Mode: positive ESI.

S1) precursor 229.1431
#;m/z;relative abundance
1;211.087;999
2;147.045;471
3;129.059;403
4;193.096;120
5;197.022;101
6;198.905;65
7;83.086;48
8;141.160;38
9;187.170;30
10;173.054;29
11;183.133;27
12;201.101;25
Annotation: Ion formula probably C12H21O4+. This scan alone may not settle the call. Some main peaks are unassigned, so the spectrum may be mixed. Eluted at 15.5 min.

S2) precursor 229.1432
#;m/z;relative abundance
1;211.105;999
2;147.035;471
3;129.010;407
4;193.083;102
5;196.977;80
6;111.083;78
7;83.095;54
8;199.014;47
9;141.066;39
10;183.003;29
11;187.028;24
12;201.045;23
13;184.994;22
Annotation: Ion formula probably C12H21O4+. This scan alone may not settle the call. Some main peaks are unassigned, so the spectrum may be mixed. Eluted at 15.5 min.

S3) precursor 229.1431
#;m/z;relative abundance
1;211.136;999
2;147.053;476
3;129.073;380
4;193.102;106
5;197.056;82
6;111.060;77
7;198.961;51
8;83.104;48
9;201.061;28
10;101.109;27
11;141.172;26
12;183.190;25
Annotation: Ion formula probably C12H21O4+. This scan alone may not settle the call. Eluted at 15.5 min.

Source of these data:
Source: Homo sapiens
Acquired on: LTQ Orbitrap Velos (Thermo Scientific)
This injection: material: maternal plasma
Project: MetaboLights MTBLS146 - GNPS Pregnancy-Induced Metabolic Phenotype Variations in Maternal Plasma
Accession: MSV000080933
